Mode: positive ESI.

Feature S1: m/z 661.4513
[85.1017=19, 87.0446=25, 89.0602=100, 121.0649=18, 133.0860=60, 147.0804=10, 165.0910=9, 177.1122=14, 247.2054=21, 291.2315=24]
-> [M+H]+ of C35H64O11; a weak lead is CCCCCCCCCc1ccc(OCCOCCOCCOCCOCCOCCOCCOCCOCCOCCO)cc1 or something close to it. Eluted at 324 s.
Ranked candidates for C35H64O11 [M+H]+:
- CCCCCCCCCc1ccc(OCCOCCOCCOCCOCCOCCOCCOCCOCCOCCO)cc1 0.28
- CC(C)C(C)CC(C)(C)c1ccc(OCCOCCOCCOCCOCCOCCOCCOCCOCCOCCO)cc1 0.07
- CCCCCCC(C)(C)c1ccc(OCCOCCOCCOCCOCCOCCOCCOCCOCCOCCO)cc1 0.03
- CCC(C)CCC(CC)c1ccc(OCCOCCOCCOCCOCCOCCOCCOCCOCCOCCO)cc1 0.03
- CC(C)CCCCCCc1ccc(OCCOCCOCCOCCOCCOCCOCCOCCOCCOCCO)cc1 0.03
- not listed 0.56
Peak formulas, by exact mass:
- 85.1017 C6H13+
- 87.0446 C4H7O2+
- 89.0602 C4H9O2+
- 121.0649 C8H9O+
- 133.0860 C6H13O3+
- 147.0804 C10H11O+
- 165.0910 C10H13O2+
- 177.1122 C8H17O4+
- 247.2054 C17H27O+
- 291.2315 C19H31O2+

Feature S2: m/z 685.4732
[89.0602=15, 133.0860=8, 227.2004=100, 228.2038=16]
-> [M+H]+ of C34H68O13; probably CCCCCCCCCCCC(=O)OCCOCCOCCOCCOCCOCCOCCOCCOCCOCCOCCO or a near isomer. Class: Fatty Acyls. Eluted at 321 s.
Ranked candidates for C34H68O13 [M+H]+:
- CCCCCCCCCCCC(=O)OCCOCCOCCOCCOCCOCCOCCOCCOCCOCCOCCO 0.74
- not listed 0.26
Peak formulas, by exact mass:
- 89.0602 C4H9O2+
- 133.0860 C6H13O3+
- 227.2004 C14H27O2+

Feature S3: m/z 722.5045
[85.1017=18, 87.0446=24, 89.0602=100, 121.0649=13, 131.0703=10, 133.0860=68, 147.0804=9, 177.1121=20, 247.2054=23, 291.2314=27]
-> [M+NH4]+ of C37H68O12; a weak lead is CCCCCCCCCc1ccc(OCCOCCOCCOCCOCCOCCOCCOCCOCCOCCOCCO)cc1 or something close to it. Eluted at 322 s.
Ranked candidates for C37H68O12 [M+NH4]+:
- CCCCCCCCCc1ccc(OCCOCCOCCOCCOCCOCCOCCOCCOCCOCCOCCO)cc1 0.37
- CCCCCCC(C)(C)c1ccc(OCCOCCOCCOCCOCCOCCOCCOCCOCCOCCOCCO)cc1 0.11
- CCC(C)CCC(CC)c1ccc(OCCOCCOCCOCCOCCOCCOCCOCCOCCOCCOCCO)cc1 0.06
- not listed 0.46
Peak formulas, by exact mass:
- 85.1017 C6H13+
- 87.0446 C4H7O2+
- 89.0602 C4H9O2+
- 121.0649 C8H9O+
- 131.0703 C6H11O3+
- 133.0860 C6H13O3+
- 147.0804 C10H11O+
- 177.1121 C8H17O4+
- 247.2054 C17H27O+
- 291.2314 C19H31O2+

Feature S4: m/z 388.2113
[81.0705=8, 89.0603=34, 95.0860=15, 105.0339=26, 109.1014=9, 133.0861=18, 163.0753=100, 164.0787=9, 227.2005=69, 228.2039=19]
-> Best ion formula, uncertain: C22H30NO5+. Eluted at 320 s.
Peak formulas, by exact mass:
- 81.0705 C6H9+
- 95.0860 C7H11+
- 105.0339 C7H5O+
- 109.1014 C8H13+
- 163.0753 C10H11O2+

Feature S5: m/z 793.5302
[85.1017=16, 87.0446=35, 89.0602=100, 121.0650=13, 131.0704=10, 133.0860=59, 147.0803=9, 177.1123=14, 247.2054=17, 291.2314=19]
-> [M+H]+ of C41H76O14; a weak lead is CCCCCCCCCc1ccc(OCCOCCOCCOCCOCCOCCOCCOCCOCCOCCOCCOCCOCCO)cc1 or something close to it. Eluted at 323 s.
Ranked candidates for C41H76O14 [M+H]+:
- CCCCCCCCCc1ccc(OCCOCCOCCOCCOCCOCCOCCOCCOCCOCCOCCOCCOCCO)cc1 0.31
- CCC(C)CCC(CC)c1ccc(OCCOCCOCCOCCOCCOCCOCCOCCOCCOCCOCCOCCOCCO)cc1 0.05
- CCCCCCC(C)(C)c1ccc(OCCOCCOCCOCCOCCOCCOCCOCCOCCOCCOCCOCCOCCO)cc1 0.03
- not listed 0.61
Peak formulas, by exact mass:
- 85.1017 C6H13+
- 87.0446 C4H7O2+
- 89.0602 C4H9O2+
- 121.0650 C8H9O+
- 131.0704 C6H11O3+
- 133.0860 C6H13O3+
- 147.0803 C10H11O+
- 177.1123 C8H17O4+
- 247.2054 C17H27O+
- 291.2314 C19H31O2+

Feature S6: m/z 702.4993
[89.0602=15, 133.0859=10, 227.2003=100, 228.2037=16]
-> [M+NH4]+ of C34H68O13; probably CCCCCCCCCCCC(=O)OCCOCCOCCOCCOCCOCCOCCOCCOCCOCCOCCO or a near isomer. Eluted at 321 s.
Ranked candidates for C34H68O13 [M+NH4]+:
- CCCCCCCCCCCC(=O)OCCOCCOCCOCCOCCOCCOCCOCCOCCOCCOCCO 0.76
- not listed 0.24
Peak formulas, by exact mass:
- 89.0602 C4H9O2+
- 133.0859 C6H13O3+
- 227.2003 C14H27O2+

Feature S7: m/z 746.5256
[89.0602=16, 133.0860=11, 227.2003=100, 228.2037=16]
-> [M+NH4]+ of C36H72O14; probably CCCCCCCCCCCC(=O)OCCOCCOCCOCCOCCOCCOCCOCCOCCOCCOCCOCCO or a near isomer. Eluted at 321 s.
Ranked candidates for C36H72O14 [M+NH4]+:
- CCCCCCCCCCCC(=O)OCCOCCOCCOCCOCCOCCOCCOCCOCCOCCOCCOCCO 0.71
- not listed 0.29
Peak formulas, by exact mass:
- 89.0602 C4H9O2+
- 133.0860 C6H13O3+
- 227.2003 C14H27O2+

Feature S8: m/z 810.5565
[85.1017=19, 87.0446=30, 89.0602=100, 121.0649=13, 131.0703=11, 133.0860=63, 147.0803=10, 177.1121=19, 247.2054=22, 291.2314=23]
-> [M+NH4]+ of C41H76O14; a weak lead is CCCCCCCCCc1ccc(OCCOCCOCCOCCOCCOCCOCCOCCOCCOCCOCCOCCOCCO)cc1 or something close to it. Eluted at 322 s.
Ranked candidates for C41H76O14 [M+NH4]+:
- CCCCCCCCCc1ccc(OCCOCCOCCOCCOCCOCCOCCOCCOCCOCCOCCOCCOCCO)cc1 0.23
- CCCCCCC(C)(C)c1ccc(OCCOCCOCCOCCOCCOCCOCCOCCOCCOCCOCCOCCOCCO)cc1 0.05
- CCC(C)CCC(CC)c1ccc(OCCOCCOCCOCCOCCOCCOCCOCCOCCOCCOCCOCCOCCO)cc1 0.05
- CCCCCC(C)(CC)c1ccc(OCCOCCOCCOCCOCCOCCOCCOCCOCCOCCOCCOCCOCCO)cc1 0.03
- not listed 0.64
Peak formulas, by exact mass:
- 85.1017 C6H13+
- 87.0446 C4H7O2+
- 89.0602 C4H9O2+
- 121.0649 C8H9O+
- 131.0703 C6H11O3+
- 133.0860 C6H13O3+
- 147.0803 C10H11O+
- 177.1121 C8H17O4+
- 247.2054 C17H27O+
- 291.2314 C19H31O2+

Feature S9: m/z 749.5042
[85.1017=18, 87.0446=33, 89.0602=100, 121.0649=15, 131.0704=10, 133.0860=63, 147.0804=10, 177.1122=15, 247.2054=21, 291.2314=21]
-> [M+H]+ of C39H72O13; a weak lead is CCCCCCCCCc1ccc(OCCOCCOCCOCCOCCOCCOCCOCCOCCOCCOCCOCCO)cc1 or something close to it. Class: Phenol ethers. Eluted at 323 s.
Ranked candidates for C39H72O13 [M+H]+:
- CCCCCCCCCc1ccc(OCCOCCOCCOCCOCCOCCOCCOCCOCCOCCOCCOCCO)cc1 0.38
- not listed 0.62
Peak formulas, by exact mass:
- 85.1017 C6H13+
- 87.0446 C4H7O2+
- 89.0602 C4H9O2+
- 121.0649 C8H9O+
- 131.0704 C6H11O3+
- 133.0860 C6H13O3+
- 147.0804 C10H11O+
- 177.1122 C8H17O4+
- 247.2054 C17H27O+
- 291.2314 C19H31O2+

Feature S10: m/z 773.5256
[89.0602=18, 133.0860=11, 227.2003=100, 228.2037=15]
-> [M+H]+ of C38H76O15; probably CCCCCCCCCCCC(=O)OCCOCCOCCOCCOCCOCCOCCOCCOCCOCCOCCOCCOCCO or a near isomer. Eluted at 322 s.
Ranked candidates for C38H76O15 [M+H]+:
- CCCCCCCCCCCC(=O)OCCOCCOCCOCCOCCOCCOCCOCCOCCOCCOCCOCCOCCO 0.73
- not listed 0.27
Peak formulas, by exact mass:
- 89.0602 C4H9O2+
- 133.0860 C6H13O3+
- 227.2003 C14H27O2+

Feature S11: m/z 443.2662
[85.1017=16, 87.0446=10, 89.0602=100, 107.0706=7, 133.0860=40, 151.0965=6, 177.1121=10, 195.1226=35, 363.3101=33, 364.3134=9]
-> [M+H]+ of C20H42O8S; probably CCCCCCCCCCCCOCCOCCOCCOCCOS(=O)(=O)O or a near isomer. Eluted at 321 s.
Ranked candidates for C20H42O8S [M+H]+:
- CCCCCCCCCCCCOCCOCCOCCOCCOS(=O)(=O)O 0.73
- not listed 0.27
Peak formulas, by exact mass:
- 85.1017 C6H13+
- 87.0446 C4H7O2+
- 89.0602 C4H9O2+
- 107.0706 C4H11O3+
- 133.0860 C6H13O3+
- 151.0965 C6H15O4+
- 177.1121 C8H17O4+
- 195.1226 C8H19O5+
- 363.3101 C20H43O5+

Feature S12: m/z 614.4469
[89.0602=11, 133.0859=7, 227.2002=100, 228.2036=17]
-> [M+NH4]+ of C30H60O11; a weak lead is CCCCCCCCCCCC(=O)OCCOCCOCCOCCOCCOCCOCCOCCOCCO or something close to it. Eluted at 323 s.
Ranked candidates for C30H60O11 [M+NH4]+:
- CCCCCCCCCCCC(=O)OCCOCCOCCOCCOCCOCCOCCOCCOCCO 0.61
- not listed 0.39
Peak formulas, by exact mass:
- 89.0602 C4H9O2+
- 133.0859 C6H13O3+
- 227.2002 C14H27O2+

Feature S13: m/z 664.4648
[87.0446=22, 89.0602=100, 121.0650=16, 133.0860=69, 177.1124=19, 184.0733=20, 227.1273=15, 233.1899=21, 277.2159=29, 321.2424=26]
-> [M+NH4]+ of C34H62O11; a weak lead is CCCCCCCCc1ccc(OCCOCCOCCOCCOCCOCCOCCOCCOCCOCCO)cc1 or something close to it. Eluted at 318 s.
Ranked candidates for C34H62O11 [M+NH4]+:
- Oxtoxynol-10, CC(C)(C)CC(C)(C)c1ccc(OCCOCCOCCOCCOCCOCCOCCOCCOCCOCCO)cc1 0.20
- CCCCCCCCc1ccc(OCCOCCOCCOCCOCCOCCOCCOCCOCCOCCO)cc1 0.19
- not listed 0.61
Peak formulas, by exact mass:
- 87.0446 C4H7O2+
- 89.0602 C4H9O2+
- 121.0650 C8H9O+
- 133.0860 C6H13O3+
- 177.1124 C8H17O4+
- 184.0733 C9H12O4+•
- 227.1273 C12H19O4+
- 233.1899 C16H25O+
- 277.2159 C18H29O2+
- 321.2424 C20H33O3+

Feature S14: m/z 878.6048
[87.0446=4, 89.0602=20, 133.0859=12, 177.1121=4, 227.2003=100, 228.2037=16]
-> [M+NH4]+ of C42H84O17; probably CCCCCCCCCCCC(=O)OCCOCCOCCOCCOCCOCCOCCOCCOCCOCCOCCOCCOCCOCCOCCO or a near isomer. Eluted at 319 s.
Ranked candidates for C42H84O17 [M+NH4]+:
- CCCCCCCCCCCC(=O)OCCOCCOCCOCCOCCOCCOCCOCCOCCOCCOCCOCCOCCOCCOCCO 0.76
- not listed 0.24
Peak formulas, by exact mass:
- 89.0602 C4H9O2+
- 133.0859 C6H13O3+
- 227.2003 C14H27O2+

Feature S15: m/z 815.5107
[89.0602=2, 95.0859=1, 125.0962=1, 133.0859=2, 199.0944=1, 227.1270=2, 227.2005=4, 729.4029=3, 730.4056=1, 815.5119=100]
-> [M+Na]+ of C41H76O14; a weak lead is CCCCCCCCCc1ccc(OCCOCCOCCOCCOCCOCCOCCOCCOCCOCCOCCOCCOCCO)cc1 or something close to it. Another ion of the same compound would help confirm this. Eluted at 324 s.
Peak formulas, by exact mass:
- 89.0602 C4H9O2+
- 95.0859 C7H11+
- 133.0859 C6H13O3+
- 199.0944 C8H16NaO4+
- 227.1270 C12H19O4+
- 227.2005 C14H27O2+
- 729.4029 C35H62NaO14+
- 815.5119 precursor

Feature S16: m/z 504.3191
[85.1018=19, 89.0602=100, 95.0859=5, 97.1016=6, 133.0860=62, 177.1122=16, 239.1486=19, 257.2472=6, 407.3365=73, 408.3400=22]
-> [M+NH4]+ of C22H46O9S; probably C12-alkyl-5-ethoxy-sulfate, CCCCCCCCCCCCOCCOCCOCCOCCOCCOS(=O)(=O)O or a near isomer. Eluted at 324 s.
Ranked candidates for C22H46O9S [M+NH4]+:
- C12-alkyl-5-ethoxy-sulfate, CCCCCCCCCCCCOCCOCCOCCOCCOCCOS(=O)(=O)O 0.72
- not listed 0.28
Peak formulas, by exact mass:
- 85.1018 C6H13+
- 89.0602 C4H9O2+
- 95.0859 C7H11+
- 97.1016 C7H13+
- 133.0860 C6H13O3+
- 177.1122 C8H17O4+
- 239.1486 C10H23O6+
- 257.2472 C16H33O2+
- 407.3365 C22H47O6+

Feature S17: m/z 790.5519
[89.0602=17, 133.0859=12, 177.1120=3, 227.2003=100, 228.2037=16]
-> [M+NH4]+ of C38H76O15; probably CCCCCCCCCCCC(=O)OCCOCCOCCOCCOCCOCCOCCOCCOCCOCCOCCOCCOCCO or a near isomer. Eluted at 320 s.
Ranked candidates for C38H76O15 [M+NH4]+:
- CCCCCCCCCCCC(=O)OCCOCCOCCOCCOCCOCCOCCOCCOCCOCCOCCOCCOCCO 0.74
- not listed 0.26
Peak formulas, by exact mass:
- 89.0602 C4H9O2+
- 133.0859 C6H13O3+
- 227.2003 C14H27O2+

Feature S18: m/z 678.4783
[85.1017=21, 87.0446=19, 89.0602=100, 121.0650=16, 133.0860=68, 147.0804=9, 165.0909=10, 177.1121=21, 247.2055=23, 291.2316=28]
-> [M+NH4]+ of C35H64O11; a weak lead is CCCCCCCCCc1ccc(OCCOCCOCCOCCOCCOCCOCCOCCOCCOCCO)cc1 or something close to it. Class: Phenol ethers. Eluted at 324 s.
Ranked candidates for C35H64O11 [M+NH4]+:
- CCCCCCCCCc1ccc(OCCOCCOCCOCCOCCOCCOCCOCCOCCOCCO)cc1 0.18
- CCCCCCC(C)(C)c1ccc(OCCOCCOCCOCCOCCOCCOCCOCCOCCOCCO)cc1 0.14
- CC(C)CC(C)CC(C)c1ccc(OCCOCCOCCOCCOCCOCCOCCOCCOCCOCCO)cc1 0.06
- not listed 0.62
Peak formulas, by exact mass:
- 85.1017 C6H13+
- 87.0446 C4H7O2+
- 89.0602 C4H9O2+
- 121.0650 C8H9O+
- 133.0860 C6H13O3+
- 147.0804 C10H11O+
- 165.0909 C10H13O2+
- 177.1121 C8H17O4+
- 247.2055 C17H27O+
- 291.2316 C19H31O2+

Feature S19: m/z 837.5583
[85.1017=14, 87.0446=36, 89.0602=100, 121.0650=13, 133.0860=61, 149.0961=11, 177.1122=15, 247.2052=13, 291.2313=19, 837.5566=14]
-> [M+H]+ of C43H80O15; a weak lead is CCCCCCCCCc1ccc(OCCOCCOCCOCCOCCOCCOCCOCCOCCOCCOCCOCCOCCOCCO)cc1 or something close to it. Class: Phenol ethers. Eluted at 325 s.
Ranked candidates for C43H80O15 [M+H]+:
- CCCCCCCCCc1ccc(OCCOCCOCCOCCOCCOCCOCCOCCOCCOCCOCCOCCOCCOCCO)cc1 0.42
- CCC(C)CCC(CC)c1ccc(OCCOCCOCCOCCOCCOCCOCCOCCOCCOCCOCCOCCOCCOCCO)cc1 0.03
- not listed 0.55
Peak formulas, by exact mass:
- 85.1017 C6H13+
- 87.0446 C4H7O2+
- 89.0602 C4H9O2+
- 121.0650 C8H9O+
- 133.0860 C6H13O3+
- 149.0961 C10H13O+
- 177.1122 C8H17O4+
- 247.2052 C17H27O+
- 291.2313 C19H31O2+
- 837.5566 precursor

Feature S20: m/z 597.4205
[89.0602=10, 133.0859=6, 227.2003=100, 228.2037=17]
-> [M+H]+ of C30H60O11; probably CCCCCCCCCCCC(=O)OCCOCCOCCOCCOCCOCCOCCOCCOCCO or a near isomer. Eluted at 323 s.
Ranked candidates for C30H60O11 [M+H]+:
- CCCCCCCCCCCC(=O)OCCOCCOCCOCCOCCOCCOCCOCCOCCO 0.70
- not listed 0.30
Peak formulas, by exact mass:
- 89.0602 C4H9O2+
- 133.0859 C6H13O3+
- 227.2003 C14H27O2+

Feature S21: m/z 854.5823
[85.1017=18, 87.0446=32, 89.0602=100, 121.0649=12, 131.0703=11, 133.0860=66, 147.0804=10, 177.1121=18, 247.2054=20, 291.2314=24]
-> [M+NH4]+ of C43H80O15; a weak lead is CCCCCCCCCc1ccc(OCCOCCOCCOCCOCCOCCOCCOCCOCCOCCOCCOCCOCCOCCO)cc1 or something close to it. Eluted at 322 s.
Ranked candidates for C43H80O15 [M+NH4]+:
- CCCCCCCCCc1ccc(OCCOCCOCCOCCOCCOCCOCCOCCOCCOCCOCCOCCOCCOCCO)cc1 0.33
- CCC(C)CCC(CC)c1ccc(OCCOCCOCCOCCOCCOCCOCCOCCOCCOCCOCCOCCOCCOCCO)cc1 0.06
- CCCCCCC(C)(C)c1ccc(OCCOCCOCCOCCOCCOCCOCCOCCOCCOCCOCCOCCOCCOCCO)cc1 0.04
- not listed 0.57
Peak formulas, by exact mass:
- 85.1017 C6H13+
- 87.0446 C4H7O2+
- 89.0602 C4H9O2+
- 121.0649 C8H9O+
- 131.0703 C6H11O3+
- 133.0860 C6H13O3+
- 147.0804 C10H11O+
- 177.1121 C8H17O4+
- 247.2054 C17H27O+
- 291.2314 C19H31O2+

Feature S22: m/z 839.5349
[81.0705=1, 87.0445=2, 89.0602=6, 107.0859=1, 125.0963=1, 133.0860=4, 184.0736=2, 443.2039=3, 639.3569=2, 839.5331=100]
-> Best ion formula, uncertain: C40H80NaO16+. Another ion of the same compound would help confirm this. Eluted at 319 s.
Peak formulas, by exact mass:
- 81.0705 C6H9+
- 87.0445 C4H7O2+
- 89.0602 C4H9O2+
- 107.0859 C8H11+
- 133.0860 C6H13O3+
- 184.0736 C9H12O4+•
- 639.3569 C28H56NaO14+
- 839.5331 precursor

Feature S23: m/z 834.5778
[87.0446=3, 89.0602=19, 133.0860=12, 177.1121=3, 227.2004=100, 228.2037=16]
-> [M+NH4]+ of C40H80O16; probably CCCCCCCCCCCC(=O)OCCOCCOCCOCCOCCOCCOCCOCCOCCOCCOCCOCCOCCOCCO or a near isomer. Eluted at 320 s.
Ranked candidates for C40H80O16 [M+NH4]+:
- CCCCCCCCCCCC(=O)OCCOCCOCCOCCOCCOCCOCCOCCOCCOCCOCCOCCOCCOCCO 0.75
- not listed 0.25
Peak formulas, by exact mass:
- 89.0602 C4H9O2+
- 133.0860 C6H13O3+
- 227.2004 C14H27O2+

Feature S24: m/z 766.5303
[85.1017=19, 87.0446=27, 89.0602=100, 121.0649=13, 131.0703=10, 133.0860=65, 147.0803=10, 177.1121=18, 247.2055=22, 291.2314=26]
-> [M+NH4]+ of C39H72O13; a weak lead is CCCCCCCCCc1ccc(OCCOCCOCCOCCOCCOCCOCCOCCOCCOCCOCCOCCO)cc1 or something close to it. Eluted at 323 s.
Ranked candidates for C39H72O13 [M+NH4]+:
- CCCCCCCCCc1ccc(OCCOCCOCCOCCOCCOCCOCCOCCOCCOCCOCCOCCO)cc1 0.33
- CCCCCCC(C)(C)c1ccc(OCCOCCOCCOCCOCCOCCOCCOCCOCCOCCOCCOCCO)cc1 0.04
- not listed 0.63
Peak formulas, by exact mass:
- 85.1017 C6H13+
- 87.0446 C4H7O2+
- 89.0602 C4H9O2+
- 121.0649 C8H9O+
- 131.0703 C6H11O3+
- 133.0860 C6H13O3+
- 147.0803 C10H11O+
- 177.1121 C8H17O4+
- 247.2055 C17H27O+
- 291.2314 C19H31O2+

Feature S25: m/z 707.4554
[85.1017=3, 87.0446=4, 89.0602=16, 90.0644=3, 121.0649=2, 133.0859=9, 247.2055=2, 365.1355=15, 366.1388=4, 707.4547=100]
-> [M+Na]+ of C34H68O13; a weak lead is CCCCCCCCCCCC(=O)OCCOCCOCCOCCOCCOCCOCCOCCOCCOCCOCCO or something close to it. Another ion of the same compound would help confirm this. Eluted at 323 s.
Peak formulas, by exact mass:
- 85.1017 C6H13+
- 87.0446 C4H7O2+
- 89.0602 C4H9O2+
- 121.0649 C8H9O+
- 133.0859 C6H13O3+
- 247.2055 C17H27O+
- 707.4547 precursor

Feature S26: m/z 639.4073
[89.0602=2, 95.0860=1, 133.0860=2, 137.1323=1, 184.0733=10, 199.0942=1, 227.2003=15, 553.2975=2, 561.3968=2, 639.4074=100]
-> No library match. No confident formula. By mass alone: 137.1323 C10H17+, 133.0860 C6H13O3+, 95.0860 C7H11+, 89.0602 C4H9O2+. Eluted at 325 s.

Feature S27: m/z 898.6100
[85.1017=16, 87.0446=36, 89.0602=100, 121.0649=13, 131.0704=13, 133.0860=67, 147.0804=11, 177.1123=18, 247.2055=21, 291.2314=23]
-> [M+NH4]+ of C45H84O16; a weak lead is CCCCCCCCCc1ccc(OCCOCCOCCOCCOCCOCCOCCOCCOCCOCCOCCOCCOCCOCCOCCO)cc1 or something close to it. Eluted at 324 s.
Ranked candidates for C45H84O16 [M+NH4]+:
- CCCCCCCCCc1ccc(OCCOCCOCCOCCOCCOCCOCCOCCOCCOCCOCCOCCOCCOCCOCCO)cc1 0.39
- CCC(C)CCC(CC)c1ccc(OCCOCCOCCOCCOCCOCCOCCOCCOCCOCCOCCOCCOCCOCCOCCO)cc1 0.04
- not listed 0.57
Peak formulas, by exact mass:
- 85.1017 C6H13+
- 87.0446 C4H7O2+
- 89.0602 C4H9O2+
- 121.0649 C8H9O+
- 131.0704 C6H11O3+
- 133.0860 C6H13O3+
- 147.0804 C10H11O+
- 177.1123 C8H17O4+
- 247.2055 C17H27O+
- 291.2314 C19H31O2+

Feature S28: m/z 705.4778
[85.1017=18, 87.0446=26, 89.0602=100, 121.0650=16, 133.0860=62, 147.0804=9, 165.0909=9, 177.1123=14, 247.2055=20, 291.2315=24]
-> [M+H]+ of C37H68O12; a weak lead is CCCCCCCCCc1ccc(OCCOCCOCCOCCOCCOCCOCCOCCOCCOCCOCCO)cc1 or something close to it. Class: Phenol ethers. Eluted at 325 s.
Ranked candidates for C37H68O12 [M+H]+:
- CCCCCCCCCc1ccc(OCCOCCOCCOCCOCCOCCOCCOCCOCCOCCOCCO)cc1 0.38
- CCCCCCC(C)(C)c1ccc(OCCOCCOCCOCCOCCOCCOCCOCCOCCOCCOCCO)cc1 0.04
- CCC(C)CCC(CC)c1ccc(OCCOCCOCCOCCOCCOCCOCCOCCOCCOCCOCCO)cc1 0.03
- not listed 0.55
Peak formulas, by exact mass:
- 85.1017 C6H13+
- 87.0446 C4H7O2+
- 89.0602 C4H9O2+
- 121.0650 C8H9O+
- 133.0860 C6H13O3+
- 147.0804 C10H11O+
- 165.0909 C10H13O2+
- 177.1123 C8H17O4+
- 247.2055 C17H27O+
- 291.2315 C19H31O2+

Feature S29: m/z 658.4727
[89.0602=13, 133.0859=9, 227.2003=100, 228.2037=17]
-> [M+NH4]+ of C32H64O12; a weak lead is CCCCCCCCCCCC(=O)OCCOCCOCCOCCOCCOCCOCCOCCOCCOCCO or something close to it. Eluted at 322 s.
Ranked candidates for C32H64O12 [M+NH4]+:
- CCCCCCCCCCCC(=O)OCCOCCOCCOCCOCCOCCOCCOCCOCCOCCO 0.69
- not listed 0.31
Peak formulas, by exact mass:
- 89.0602 C4H9O2+
- 133.0859 C6H13O3+
- 227.2003 C14H27O2+

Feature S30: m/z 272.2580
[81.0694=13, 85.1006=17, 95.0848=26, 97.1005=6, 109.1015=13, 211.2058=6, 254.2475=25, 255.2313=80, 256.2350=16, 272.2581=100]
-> [M+H]+ of C16H33NO2; a weak lead is Myristoyl Ethanolamide, CCCCCCCCCCCCCC(=O)NCCO or something close to it. Class: Organonitrogen compounds. Eluted at 319 s.
Ranked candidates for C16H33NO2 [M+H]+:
- Myristoyl Ethanolamide, CCCCCCCCCCCCCC(=O)NCCO 0.64
- N-(3-hydroxypropyl)tridecanamide, CCCCCCCCCCCCC(=O)NCCCO 0.08
- not listed 0.28
Peak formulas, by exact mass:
- 81.0694 C6H9+
- 85.1006 C6H13+
- 95.0848 C7H11+
- 97.1005 C7H13+
- 109.1015 C8H13+
- 211.2058 C14H27O+
- 254.2475 C16H32NO+
- 255.2313 C16H31O2+
- 272.2581 precursor

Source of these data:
Listed for the study as a whole: Homo sapiens, environmental samples
Acquired on: Orbitrap (Q-Exactive)
Preparation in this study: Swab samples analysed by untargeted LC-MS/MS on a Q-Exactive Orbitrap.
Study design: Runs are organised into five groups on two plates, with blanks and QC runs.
Material: swab
